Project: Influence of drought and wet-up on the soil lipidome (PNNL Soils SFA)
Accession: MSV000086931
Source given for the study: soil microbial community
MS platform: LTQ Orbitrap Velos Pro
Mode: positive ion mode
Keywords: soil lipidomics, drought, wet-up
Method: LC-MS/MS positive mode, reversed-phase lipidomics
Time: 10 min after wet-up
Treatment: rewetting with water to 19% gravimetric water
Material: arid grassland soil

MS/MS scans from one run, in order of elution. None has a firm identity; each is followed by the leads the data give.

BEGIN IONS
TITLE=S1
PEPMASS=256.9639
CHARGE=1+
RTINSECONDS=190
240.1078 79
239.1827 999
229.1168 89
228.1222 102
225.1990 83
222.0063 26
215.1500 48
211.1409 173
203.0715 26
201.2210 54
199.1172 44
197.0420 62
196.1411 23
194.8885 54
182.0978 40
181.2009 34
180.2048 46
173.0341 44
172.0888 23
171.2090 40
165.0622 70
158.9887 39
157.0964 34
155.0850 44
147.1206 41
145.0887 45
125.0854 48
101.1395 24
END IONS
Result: Reads as inorganic or metal-containing ion. This scan alone may not settle the call.

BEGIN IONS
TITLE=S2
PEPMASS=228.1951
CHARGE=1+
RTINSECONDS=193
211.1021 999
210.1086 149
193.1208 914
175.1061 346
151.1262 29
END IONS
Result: The ion is C13H26NO2+. This scan alone may not settle the call. Some main peaks are unassigned, so the spectrum may be mixed.

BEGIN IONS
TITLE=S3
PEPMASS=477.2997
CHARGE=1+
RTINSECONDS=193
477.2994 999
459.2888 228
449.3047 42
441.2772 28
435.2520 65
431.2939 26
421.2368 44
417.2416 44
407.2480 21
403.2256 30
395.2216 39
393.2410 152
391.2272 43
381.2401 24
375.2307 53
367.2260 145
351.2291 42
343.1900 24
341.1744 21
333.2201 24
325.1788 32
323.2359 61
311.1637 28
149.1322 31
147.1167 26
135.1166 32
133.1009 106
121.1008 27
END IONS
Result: Losses from the precursor: H2O to 459.2888, CO to 449.3047, C3H6 to 435.2520, C4H8 to 421.2368. Formula candidates: C31H41O4+ 0.76. Under C31H41O4+: main product ions: 459.2888 C31H39O3+, 449.3047 C30H41O3+, 441.2772 C31H37O2+, 435.2520 C28H35O4+, 431.2939 C30H39O2+, 421.2368 C27H33O4+, 417.2416 C28H33O3+, 403.2256 C27H31O3+, 395.2216 C25H31O4+, 393.2410 C26H33O3+, 391.2272 C26H31O3+, 381.2401 C25H33O3+, 375.2307 C26H31O2+, 367.2260 C24H31O3+, 351.2291 C24H31O2+, 343.1900 C21H27O4+, 341.1744 C21H25O4+, 333.2201 C24H29O+, 325.1788 C21H25O3+, 323.2359 C23H31O+, 311.1637 C20H23O3+, 149.1322 C11H17+, 147.1167 C11H15+, 135.1166 C10H15+, 133.1009 C10H13+, 121.1008 C9H13+.

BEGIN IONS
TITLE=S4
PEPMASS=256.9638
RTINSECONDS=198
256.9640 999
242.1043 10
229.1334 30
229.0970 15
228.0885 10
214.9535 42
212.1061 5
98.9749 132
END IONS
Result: Reads as inorganic or metal-containing ion. This scan alone may not settle the call.

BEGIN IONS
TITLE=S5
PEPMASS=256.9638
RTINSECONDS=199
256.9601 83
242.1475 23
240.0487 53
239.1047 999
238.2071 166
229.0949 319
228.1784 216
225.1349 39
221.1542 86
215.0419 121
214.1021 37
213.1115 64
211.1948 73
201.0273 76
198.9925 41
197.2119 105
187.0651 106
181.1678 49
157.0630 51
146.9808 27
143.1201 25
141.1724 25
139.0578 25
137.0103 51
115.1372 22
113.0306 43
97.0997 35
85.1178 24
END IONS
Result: Reads as inorganic or metal-containing ion. This scan alone may not settle the call.

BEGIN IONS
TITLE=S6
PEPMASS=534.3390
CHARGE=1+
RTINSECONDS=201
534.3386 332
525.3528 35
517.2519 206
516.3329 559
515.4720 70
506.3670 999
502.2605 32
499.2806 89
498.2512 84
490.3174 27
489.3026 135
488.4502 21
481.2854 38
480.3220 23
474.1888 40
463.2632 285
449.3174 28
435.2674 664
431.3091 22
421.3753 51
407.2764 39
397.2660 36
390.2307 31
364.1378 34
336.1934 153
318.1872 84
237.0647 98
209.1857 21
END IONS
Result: Best ion formula, uncertain: C26H44N7O5+. This scan alone may not settle the call.

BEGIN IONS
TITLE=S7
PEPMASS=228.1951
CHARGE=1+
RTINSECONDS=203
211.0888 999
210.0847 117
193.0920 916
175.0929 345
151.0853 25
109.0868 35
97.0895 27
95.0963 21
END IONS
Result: Best ion formula, uncertain: C13H26NO2+. Some main peaks are unassigned, so the spectrum may be mixed.

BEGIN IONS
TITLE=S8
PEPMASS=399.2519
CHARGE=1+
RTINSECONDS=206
399.2520 932 C25H35O4+ (precursor)
381.2414 999 C25H33O3+ loss of H2O
371.2572 51 C24H35O3+ loss of CO
363.2309 118 C25H31O2+ loss of 2 H2O
357.2063 22
353.2466 48 C24H33O2+ loss of CH2O2
343.1897 312 C21H27O4+ loss of C4H8
339.1947 98 C22H27O3+ loss of C3H8O
331.1892 26
329.2104 150 C21H29O3+ loss of C4H6O
325.1789 119 C21H25O3+ loss of C4H10O
313.1795 46 C20H25O3+ loss of C5H10O
311.1997 62 C21H27O2+ loss of C4H8O2
311.1649 23
301.1430 50 C18H21O4+ loss of C7H14
274.9749 25
273.1478 65 C17H21O3+
269.1894 23
259.2048 59 C18H27O+
256.9641 370
255.1375 30
241.1948 22
203.1426 21
187.1478 31
149.1321 41 C11H17+
135.1167 36
END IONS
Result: Ion C25H35O4+, likely [M+H]+ of C25H34O4; structure open.
Chance of each structure for C25H34O4 [M+H]+: 0.14 C=C(C)C1CC23C(=O)C(C(=O)C(C)C)=C(O)C(CC=C(C)C)(CC2C1(C)C)C3=O; 0.05 CC(C)=CCC1(CC=C(C)C)C(=O)C(C(=O)C(C)C)=C(O)C2=C1OC(C)(C)C=C2; 0.81 not listed

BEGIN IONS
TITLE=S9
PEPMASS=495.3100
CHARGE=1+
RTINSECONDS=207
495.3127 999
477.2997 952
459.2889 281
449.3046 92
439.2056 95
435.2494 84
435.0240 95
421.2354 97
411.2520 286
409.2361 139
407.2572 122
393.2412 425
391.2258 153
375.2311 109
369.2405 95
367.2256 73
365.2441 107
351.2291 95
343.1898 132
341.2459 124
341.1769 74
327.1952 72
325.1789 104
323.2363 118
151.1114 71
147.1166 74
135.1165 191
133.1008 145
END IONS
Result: Losses from the precursor: H2O to 477.2997, 2 H2O to 459.2889. Formula candidates: C31H43O5+ 0.82. Under C31H43O5+: peaks explained: 477.2997 C31H41O4+, 459.2889 C31H39O3+, 449.3046 C30H41O3+, 435.2494 C28H35O4+, 421.2354 C27H33O4+, 411.2520 C26H35O4+, 409.2361 C26H33O4+, 407.2572 C27H35O3+, 393.2412 C26H33O3+, 391.2258 C26H31O3+, 375.2311 C26H31O2+, 369.2405 C24H33O3+, 367.2256 C24H31O3+, 351.2291 C24H31O2+, 343.1898 C21H27O4+, 341.2459 C23H33O2+, 327.1952 C21H27O3+, 325.1789 C21H25O3+, 323.2363 C23H31O+, 151.1114 C10H15O+, 147.1166 C11H15+, 135.1165 C10H15+, 133.1008 C10H13+.

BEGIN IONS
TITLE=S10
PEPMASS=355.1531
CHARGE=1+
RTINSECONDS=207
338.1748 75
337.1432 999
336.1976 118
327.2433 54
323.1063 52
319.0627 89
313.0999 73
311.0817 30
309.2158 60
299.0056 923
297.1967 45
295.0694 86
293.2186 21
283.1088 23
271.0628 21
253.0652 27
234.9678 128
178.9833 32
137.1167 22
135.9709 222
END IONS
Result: Best ion formula, uncertain: C21H23O5+. Some main peaks are unassigned, so the spectrum may be mixed.

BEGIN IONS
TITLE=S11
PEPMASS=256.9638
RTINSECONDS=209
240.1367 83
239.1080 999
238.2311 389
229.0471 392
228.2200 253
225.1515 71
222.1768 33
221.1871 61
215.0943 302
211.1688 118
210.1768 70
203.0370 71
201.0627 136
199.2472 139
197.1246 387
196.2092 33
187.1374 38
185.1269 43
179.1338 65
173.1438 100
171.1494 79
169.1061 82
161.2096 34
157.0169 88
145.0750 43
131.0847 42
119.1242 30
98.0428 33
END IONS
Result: Reads as inorganic or metal-containing ion. This scan alone may not settle the call.

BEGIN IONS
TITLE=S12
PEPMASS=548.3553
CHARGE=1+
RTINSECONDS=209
548.3541 999 C27H46N7O5+ (precursor)
520.3596 462 C26H46N7O4+ loss of CO
503.3334 132 C26H43N6O4+ loss of CH3NO
477.2818 99 C23H37N6O5+ loss of C4H9N
449.2864 733 C22H37N6O4+ loss of C5H9NO
435.2708 427 C21H35N6O4+
421.2913 240 C21H37N6O3+
407.2757 177 C20H35N6O3+
378.2126 95 C18H28N5O4+
364.1974 109 C17H26N5O4+
350.2180 318 C17H28N5O3+
350.1497 82
336.2023 308 C16H26N5O3+
332.2079 95 C17H26N5O2+
318.1923 76 C16H24N5O2+
312.2279 144 C16H30N3O3+
286.1543 142 C16H20N3O2+
258.1596 95 C15H20N3O+
251.1499 182 C12H19N4O2+
237.1341 416 C11H17N4O2+
223.1551 139 C11H19N4O+
213.1594 113 C11H21N2O2+
209.1394 188 C10H17N4O+
199.1437 160 C10H19N2O2+
171.1488 78 C9H19N2O+
164.1179 68 C9H14N3+
159.0914 90 C10H11N2+
110.0709 436 C5H8N3+
END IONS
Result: Ion C27H46N7O5+, likely [M+H]+ of C27H45N7O5; structure open. Likely class: Carboxylic acids and derivatives.

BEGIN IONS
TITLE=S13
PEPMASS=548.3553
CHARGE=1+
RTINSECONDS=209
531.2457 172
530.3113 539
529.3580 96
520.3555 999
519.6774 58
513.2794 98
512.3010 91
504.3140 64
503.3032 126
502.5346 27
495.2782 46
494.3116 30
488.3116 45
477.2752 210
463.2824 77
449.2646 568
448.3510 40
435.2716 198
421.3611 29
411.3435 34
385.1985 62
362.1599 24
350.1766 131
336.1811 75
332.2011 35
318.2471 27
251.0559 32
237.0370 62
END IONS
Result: Best ion formula, uncertain: C27H46N7O5+. This scan alone may not settle the call.

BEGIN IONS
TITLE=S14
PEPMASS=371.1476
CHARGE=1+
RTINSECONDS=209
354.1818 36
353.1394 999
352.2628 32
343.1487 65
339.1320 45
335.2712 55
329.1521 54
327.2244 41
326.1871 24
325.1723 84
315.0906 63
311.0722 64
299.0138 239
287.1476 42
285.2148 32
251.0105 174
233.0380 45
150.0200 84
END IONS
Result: The ion is C21H23O6+. This scan alone may not settle the call.

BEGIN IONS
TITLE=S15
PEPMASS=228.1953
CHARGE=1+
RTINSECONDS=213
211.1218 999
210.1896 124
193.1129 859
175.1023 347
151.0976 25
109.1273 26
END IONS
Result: Best ion formula, uncertain: C13H26NO2+. This scan alone may not settle the call. Some main peaks are unassigned, so the spectrum may be mixed.

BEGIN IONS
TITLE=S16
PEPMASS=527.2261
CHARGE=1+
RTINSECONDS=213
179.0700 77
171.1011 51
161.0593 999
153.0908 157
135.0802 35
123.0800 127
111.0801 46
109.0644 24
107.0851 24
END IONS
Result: Formula candidates: C29H35O9+ 0.83. Under C29H35O9+: fragments: 179.0700 C10H11O3+, 171.1011 C9H15O3+, 161.0593 C10H9O2+, 153.0908 C9H13O2+, 123.0800 C8H11O+, 111.0801 C7H11O+.

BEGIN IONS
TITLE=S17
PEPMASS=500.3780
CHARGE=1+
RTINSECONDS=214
482.2921 30
464.2869 53
453.2377 62
446.2731 24
237.2033 21
233.1743 147 C12H25O4+
175.1943 22
175.1325 445 C9H19O3+
157.1227 24
117.0907 999 C6H13O2+
115.0750 165 C6H11O2+
101.0949 26
99.0796 42 C6H11O+
END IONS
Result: Likely PPG (8), CC(O)COC(C)COC(C)COC(C)COC(C)COC(C)COC(C)COC(C)CO (C24H50O9, [M+NH4]+). Likely class: Organooxygen compounds.
Chance of each structure for C24H50O9 [M+NH4]+: 0.86 PPG (8), CC(O)COC(C)COC(C)COC(C)COC(C)COC(C)COC(C)COC(C)CO; 0.14 not listed

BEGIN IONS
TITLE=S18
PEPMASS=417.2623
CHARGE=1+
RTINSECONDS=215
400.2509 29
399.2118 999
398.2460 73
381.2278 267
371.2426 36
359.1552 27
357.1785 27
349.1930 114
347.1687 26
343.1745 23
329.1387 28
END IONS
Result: The ion is C25H37O5+. This scan alone may not settle the call. Some main peaks are unassigned, so the spectrum may be mixed.

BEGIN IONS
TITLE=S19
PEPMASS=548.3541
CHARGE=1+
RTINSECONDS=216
548.3539 999 C27H46N7O5+ (precursor)
520.3593 533 C26H46N7O4+ loss of CO
503.3328 164 C26H43N6O4+ loss of CH3NO
477.2815 97 C23H37N6O5+ loss of C4H9N
449.2861 812 C22H37N6O4+ loss of C5H9NO
435.2707 369 C21H35N6O4+
421.2912 265 C21H37N6O3+
407.2757 126 C20H35N6O3+
378.2125 93 C18H28N5O4+
364.1971 129 C17H26N5O4+
350.2177 255 C17H28N5O3+
350.1490 97
336.2021 436 C16H26N5O3+
332.2073 103 C17H26N5O2+
318.1919 94 C16H24N5O2+
312.2277 203 C16H30N3O3+
286.1542 141 C16H20N3O2+
258.1596 110 C15H20N3O+
251.1495 100 C12H19N4O2+
237.1340 545 C11H17N4O2+
223.1549 82 C11H19N4O+
213.1592 140 C11H21N2O2+
209.1392 239 C10H17N4O+
199.1436 127 C10H19N2O2+
164.1178 82 C9H14N3+
159.0913 99 C10H11N2+
155.0924 76 C6H11N4O+
110.0708 449 C5H8N3+
END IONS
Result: Ion C27H46N7O5+, likely [M+H]+ of C27H45N7O5; structure open. Likely class: Carboxylic acids and derivatives.
